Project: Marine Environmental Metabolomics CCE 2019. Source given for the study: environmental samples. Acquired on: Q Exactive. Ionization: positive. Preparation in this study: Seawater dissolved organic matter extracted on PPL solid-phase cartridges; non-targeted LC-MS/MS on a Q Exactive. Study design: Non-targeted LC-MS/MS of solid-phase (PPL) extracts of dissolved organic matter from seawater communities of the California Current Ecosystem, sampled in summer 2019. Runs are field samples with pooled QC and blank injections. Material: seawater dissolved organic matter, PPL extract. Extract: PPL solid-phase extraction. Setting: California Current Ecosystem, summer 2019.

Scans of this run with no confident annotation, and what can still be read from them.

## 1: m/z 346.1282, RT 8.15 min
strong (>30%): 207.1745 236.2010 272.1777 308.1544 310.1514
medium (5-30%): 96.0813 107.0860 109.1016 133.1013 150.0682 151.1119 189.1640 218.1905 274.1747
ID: Losses from the precursor: HCl to 310.1514. Low-mass fragments fit 151.1119 C10H15O+, 109.1016 C8H13+, 107.0860 C8H11+, 96.0813 C6H10N+. No confident formula. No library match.

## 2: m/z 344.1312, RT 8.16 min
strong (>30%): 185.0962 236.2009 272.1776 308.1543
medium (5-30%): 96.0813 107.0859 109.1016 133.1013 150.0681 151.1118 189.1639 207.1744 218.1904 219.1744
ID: Low-mass fragments fit 151.1118 C10H15O+, 109.1016 C8H13+, 107.0859 C8H11+, 96.0813 C6H10N+. No confident formula. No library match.

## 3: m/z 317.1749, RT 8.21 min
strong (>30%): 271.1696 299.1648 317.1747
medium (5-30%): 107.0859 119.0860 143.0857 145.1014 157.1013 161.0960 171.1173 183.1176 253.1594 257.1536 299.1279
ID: C19H25O4+; most likely C19H24O4 as [M+H]+. No structure assigned.
Assigned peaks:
317.1747 = precursor
299.1648 = C19H23O3+ (H2O lost)
271.1696 = C18H23O2+ (CH2O2 lost)
257.1536 = C17H21O2+ (C2H4O2 lost)
253.1594 = C18H21O+ (CH2O2 + H2O lost)
183.1176 = C14H15+ (C5H10O4 lost)
171.1173 = C13H15+ (C6H10O4 lost)
161.0960 = C11H13O+ (C8H12O3 lost)
157.1013 = C12H13+ (C7H12O4 lost)
143.0857 = C11H11+ (C8H14O4 lost)
119.0860 = C9H11+ (C10H14O4 lost)
107.0859 = C8H11+
